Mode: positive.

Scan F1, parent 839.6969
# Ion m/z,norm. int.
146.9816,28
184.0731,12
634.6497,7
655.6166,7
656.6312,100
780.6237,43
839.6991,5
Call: Likely formula C47H97N2O6P ([M+Na]+, ion C47H97N2NaO6P+). Class: Sphingolipids. Eluted at 59.3 min.
Peaks: 146.9816 C2H5NaO4P+; 634.6497 C42H84NO2+; 780.6237 C44H88NNaO6P+ loss of C3H9N; 839.6991 C47H97N2NaO6P+ (precursor)

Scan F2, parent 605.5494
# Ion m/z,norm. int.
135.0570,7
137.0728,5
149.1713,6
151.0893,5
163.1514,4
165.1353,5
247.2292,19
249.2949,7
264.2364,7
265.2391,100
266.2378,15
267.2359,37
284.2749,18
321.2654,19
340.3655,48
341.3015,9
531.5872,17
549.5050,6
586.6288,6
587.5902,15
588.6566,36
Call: Ion formula C39H73O4+; adduct and structure open. This scan alone may not settle the call. Much of the strong signal is not assigned to this ion. Eluted at 59.2 min.

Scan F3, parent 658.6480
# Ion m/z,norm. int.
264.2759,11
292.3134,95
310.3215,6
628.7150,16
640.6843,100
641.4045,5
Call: Ion formula C44H84NO2+; adduct and structure open. This scan alone may not settle the call. Much of the strong signal is not assigned to this ion. Eluted at 60.1 min.

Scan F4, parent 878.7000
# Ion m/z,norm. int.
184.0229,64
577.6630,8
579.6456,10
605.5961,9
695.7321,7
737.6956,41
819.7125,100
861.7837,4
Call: Ion formula probably C52H97NO7P+. This scan alone may not settle the call. Eluted at 59.7 min.

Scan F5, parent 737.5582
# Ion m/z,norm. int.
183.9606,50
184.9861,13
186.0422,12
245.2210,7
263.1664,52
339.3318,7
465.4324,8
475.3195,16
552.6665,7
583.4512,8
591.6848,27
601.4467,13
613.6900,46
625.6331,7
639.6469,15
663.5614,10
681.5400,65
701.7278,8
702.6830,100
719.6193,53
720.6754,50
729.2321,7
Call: Ion formula probably C42H78N2O6P+. This scan alone may not settle the call. Much of the strong signal is not assigned to this ion. Eluted at 59.8 min.

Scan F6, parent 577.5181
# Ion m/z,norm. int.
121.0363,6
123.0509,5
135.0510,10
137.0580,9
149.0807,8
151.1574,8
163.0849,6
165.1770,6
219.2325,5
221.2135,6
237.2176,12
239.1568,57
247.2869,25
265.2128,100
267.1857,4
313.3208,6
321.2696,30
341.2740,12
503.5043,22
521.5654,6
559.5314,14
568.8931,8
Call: Ion formula probably C37H69O4+. This scan alone may not settle the call. Much of the strong signal is not assigned to this ion. Eluted at 59.9 min.

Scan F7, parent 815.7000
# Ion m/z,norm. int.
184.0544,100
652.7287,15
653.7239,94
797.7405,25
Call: Ion formula probably C47H96N2O6P+. This scan alone may not settle the call. Much of the strong signal is not assigned to this ion. Eluted at 59.1 min.

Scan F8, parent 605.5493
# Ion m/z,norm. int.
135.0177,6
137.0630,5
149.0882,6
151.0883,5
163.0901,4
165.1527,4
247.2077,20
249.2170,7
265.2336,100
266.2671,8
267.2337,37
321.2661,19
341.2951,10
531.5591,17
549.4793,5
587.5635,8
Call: Ion formula C39H73O4+; adduct and structure open. This scan alone may not settle the call. Eluted at 60.2 min.

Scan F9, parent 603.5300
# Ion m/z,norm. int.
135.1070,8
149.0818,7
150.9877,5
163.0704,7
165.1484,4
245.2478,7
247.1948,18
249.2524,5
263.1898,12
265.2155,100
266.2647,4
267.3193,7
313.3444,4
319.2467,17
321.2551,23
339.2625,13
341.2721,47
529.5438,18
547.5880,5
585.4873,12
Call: Ion formula probably C39H71O4+. This scan alone may not settle the call. Eluted at 60.3 min.

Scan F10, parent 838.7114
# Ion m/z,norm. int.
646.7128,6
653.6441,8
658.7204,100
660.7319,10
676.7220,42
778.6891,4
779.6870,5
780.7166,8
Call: Likely formula C50H95NO8 ([M+H]+, ion C50H96NO8+). This scan alone may not settle the call. Eluted at 59.8 min.
Peaks: 653.6441 C42H85O4+; 658.7204 C46H92N+; 778.6891 C48H92NO6+ loss of C2H4O2

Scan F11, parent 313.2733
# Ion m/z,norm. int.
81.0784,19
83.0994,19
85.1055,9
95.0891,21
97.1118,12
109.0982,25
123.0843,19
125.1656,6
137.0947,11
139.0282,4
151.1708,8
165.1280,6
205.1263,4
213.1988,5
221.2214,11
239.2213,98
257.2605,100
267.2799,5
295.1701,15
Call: Ion formula probably C19H37O3+. This scan alone may not settle the call. Much of the strong signal is not assigned to this ion. Eluted at 60.3 min.

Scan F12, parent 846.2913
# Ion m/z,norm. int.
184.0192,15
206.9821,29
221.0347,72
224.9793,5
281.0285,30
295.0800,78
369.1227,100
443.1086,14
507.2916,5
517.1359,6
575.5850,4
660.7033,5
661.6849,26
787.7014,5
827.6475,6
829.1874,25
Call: Likely siloxane background ion. This scan alone may not settle the call. Eluted at 60.4 min.

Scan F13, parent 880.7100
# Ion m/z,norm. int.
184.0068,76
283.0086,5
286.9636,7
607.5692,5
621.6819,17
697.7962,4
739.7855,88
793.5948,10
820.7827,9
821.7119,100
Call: Ion formula C52H99NO7P+; adduct and structure open. This scan alone may not settle the call. Eluted at 60.3 min.
Peaks: 821.7119 C51H98O5P+ loss of CHNO2

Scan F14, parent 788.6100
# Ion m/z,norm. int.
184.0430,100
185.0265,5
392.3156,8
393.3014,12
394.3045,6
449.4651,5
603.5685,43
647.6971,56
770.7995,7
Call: Ion formula probably C44H87NO8P+. This scan alone may not settle the call. Eluted at 59.8 min.
Peaks: 392.3156 C24H42NO3+; 603.5685 C40H75O3+

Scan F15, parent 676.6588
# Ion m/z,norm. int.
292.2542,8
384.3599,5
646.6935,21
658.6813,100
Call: Likely inorganic or metal-containing ion. Eluted at 60.1 min.

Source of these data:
Source: Homo sapiens
Instrument: LTQ Orbitrap Velos
Preparation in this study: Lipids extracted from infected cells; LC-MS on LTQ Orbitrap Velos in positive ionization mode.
Sample metadata: method: lipidomics, positive ionization, LTQ Orbitrap Velos; dose: MOI 5; time: 48 h post-infection; strain: 2B4; material: cells; treatment: icSARS-CoV infection
Title: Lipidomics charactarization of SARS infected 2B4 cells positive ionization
Keywords: proteomics
Accession: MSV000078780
